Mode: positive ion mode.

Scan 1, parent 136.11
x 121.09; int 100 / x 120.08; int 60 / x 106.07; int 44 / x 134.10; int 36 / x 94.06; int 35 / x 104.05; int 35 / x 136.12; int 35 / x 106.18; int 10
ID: Ion formula probably C9H14N+. A better scan would help confirm this. Observed at 7.8 min.

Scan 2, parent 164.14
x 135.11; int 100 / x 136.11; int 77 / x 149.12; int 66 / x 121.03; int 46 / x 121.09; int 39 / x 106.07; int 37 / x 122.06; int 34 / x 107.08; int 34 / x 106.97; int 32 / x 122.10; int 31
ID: Ion formula probably C11H18N+. A better scan would help confirm this. Observed at 8.2 min.

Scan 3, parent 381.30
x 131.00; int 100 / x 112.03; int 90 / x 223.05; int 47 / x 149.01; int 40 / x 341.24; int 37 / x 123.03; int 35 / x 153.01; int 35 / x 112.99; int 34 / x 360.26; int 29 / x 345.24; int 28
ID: The ion is C21H42NaO4+. This ion alone may not settle the call. Observed at 8.3 min.

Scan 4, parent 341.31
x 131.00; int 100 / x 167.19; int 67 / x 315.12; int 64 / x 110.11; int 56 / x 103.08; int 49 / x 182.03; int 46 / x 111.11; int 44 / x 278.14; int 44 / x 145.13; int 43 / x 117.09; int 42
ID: Ion formula probably C21H41O3+. A better scan would help confirm this. Observed at 8.3 min.

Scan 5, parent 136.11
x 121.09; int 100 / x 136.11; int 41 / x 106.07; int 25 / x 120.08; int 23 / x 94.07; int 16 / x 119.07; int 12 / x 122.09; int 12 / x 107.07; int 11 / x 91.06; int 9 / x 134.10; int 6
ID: The ion is C9H14N+. A better scan would help confirm this. Observed at 8.4 min.

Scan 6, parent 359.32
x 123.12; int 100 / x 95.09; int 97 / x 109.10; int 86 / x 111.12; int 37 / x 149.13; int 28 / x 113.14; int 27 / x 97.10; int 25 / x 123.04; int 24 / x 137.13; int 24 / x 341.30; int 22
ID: The ion is C21H43O4+. A better scan would help confirm this. Observed at 8.4 min.

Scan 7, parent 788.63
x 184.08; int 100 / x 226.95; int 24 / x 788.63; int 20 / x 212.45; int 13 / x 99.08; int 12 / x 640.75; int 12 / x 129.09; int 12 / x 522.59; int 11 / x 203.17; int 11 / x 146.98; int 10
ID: Ion C44H87NO8P+, likely [M+H]+ of C44H86NO8P; structure open. Class: Glycerophospholipids. A better scan would help confirm this. Observed at 8.6 min.

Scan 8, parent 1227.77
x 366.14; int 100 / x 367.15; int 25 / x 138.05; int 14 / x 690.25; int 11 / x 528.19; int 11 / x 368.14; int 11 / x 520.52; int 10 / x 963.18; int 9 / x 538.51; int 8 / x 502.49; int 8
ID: Ion formula probably C60H111N2O23+. A better scan would help confirm this. Observed at 8.8 min.
Chance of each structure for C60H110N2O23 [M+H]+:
  GA1 d18:0/28:5, CCCCCCC=CCCCCCCCC(=O)NC(COC1OC(CO)C(OC2OC(CO)C(OC3OC(CO)C(O)C(OC4OC(CO)C(O)C(O)C4O)C3NC(C)=O)C(O)C2O)C(O)C1O)C(O)CCCCCCCCCCCCCCC, p=5%
  GA1 d20:0/14:1, CCCCC=CCCCCCCCC(=O)NC(COC1OC(CO)C(OC2OC(CO)C(OC3OC(CO)C(O)C(OC4OC(CO)C(O)C(O)C4O)C3NC(C)=O)C(O)C2O)C(O)C1O)C(O)CCCCCCCCCCCCCCCCC, p=5%
  GA1 d18:1/16:0, CCCCCCCCCCCCCC=CC(O)C(COC1OC(CO)C(OC2OC(CO)C(OC3OC(CO)C(O)C(OC4OC(CO)C(O)C(O)C4O)C3NC(C)=O)C(O)C2O)C(O)C1O)NC(=O)CCCCCCCCCCCCCCC, p=4%
  Gb4Cer d18:1/16:0, CCCCCCCCCCCCCC=CC(O)C(COC1OC(CO)C(OC2OC(CO)C(OC3OC(CO)C(O)C(OC4OC(CO)C(O)C(O)C4NC(C)=O)C3O)C(O)C2O)C(O)C1O)NC(=O)CCCCCCCCCCCCCCC, p=4%
  GA1 d18:0/32:6, CCCCCCCCCC=CCCCCC(=O)NC(COC1OC(CO)C(OC2OC(CO)C(OC3OC(CO)C(O)C(OC4OC(CO)C(O)C(O)C4O)C3NC(C)=O)C(O)C2O)C(O)C1O)C(O)CCCCCCCCCCCCCCC, p=4%
  not listed, p=78%

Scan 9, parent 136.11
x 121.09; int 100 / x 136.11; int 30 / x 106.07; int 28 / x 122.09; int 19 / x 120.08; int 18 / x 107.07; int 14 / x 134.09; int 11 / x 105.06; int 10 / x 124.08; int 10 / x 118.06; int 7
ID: The ion is C9H14N+. A better scan would help confirm this. Observed at 9.0 min.

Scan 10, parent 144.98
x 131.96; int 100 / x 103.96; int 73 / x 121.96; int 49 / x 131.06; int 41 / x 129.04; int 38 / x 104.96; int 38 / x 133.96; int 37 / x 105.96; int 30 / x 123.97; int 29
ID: Reads as inorganic or metal-containing ion. A better scan would help confirm this. Observed at 9.0 min.

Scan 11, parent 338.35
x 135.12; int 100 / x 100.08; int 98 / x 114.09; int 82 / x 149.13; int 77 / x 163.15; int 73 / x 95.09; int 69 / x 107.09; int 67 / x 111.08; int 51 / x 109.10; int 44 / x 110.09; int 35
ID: Ion formula probably C22H44NO+. A better scan would help confirm this. Observed at 9.1 min.

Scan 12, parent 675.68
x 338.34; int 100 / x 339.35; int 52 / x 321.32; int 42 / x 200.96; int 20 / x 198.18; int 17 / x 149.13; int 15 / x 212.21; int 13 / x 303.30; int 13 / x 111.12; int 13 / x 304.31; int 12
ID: A weak lead: FA 22:1 amide, C22H43NO, [2M+H]+. This ion alone may not settle the call. Observed at 9.2 min.

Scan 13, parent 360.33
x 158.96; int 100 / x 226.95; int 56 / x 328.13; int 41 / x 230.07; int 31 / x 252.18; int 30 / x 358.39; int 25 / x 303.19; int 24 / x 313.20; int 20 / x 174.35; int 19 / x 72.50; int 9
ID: The ion is C22H43NNaO+. This ion alone may not settle the call. Observed at 9.2 min.

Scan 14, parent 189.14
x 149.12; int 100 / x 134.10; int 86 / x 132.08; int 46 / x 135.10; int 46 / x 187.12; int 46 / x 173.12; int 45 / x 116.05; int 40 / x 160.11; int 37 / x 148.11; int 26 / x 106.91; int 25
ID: Ion formula probably C12H17N2+. A better scan would help confirm this. Observed at 9.3 min.

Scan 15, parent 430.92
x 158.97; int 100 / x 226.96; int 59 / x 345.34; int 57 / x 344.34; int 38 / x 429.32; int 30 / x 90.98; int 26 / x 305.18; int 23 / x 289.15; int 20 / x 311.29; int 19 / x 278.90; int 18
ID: Reads as inorganic or metal-containing ion. A better scan would help confirm this. Observed at 9.5 min.

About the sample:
Species: Homo sapiens
MS platform: maXis
Study design: Mucus samples from cystic fibrosis patients (paired lung and sinus), non-CF sinusitis patients and healthy controls were profiled by LC-MS/MS. The design allows comparing sample site (lung vs sinus) within patients.
Preparation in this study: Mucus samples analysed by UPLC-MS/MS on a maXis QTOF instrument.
Run details: material: sinus mucus
Study: CF sinusitis samples
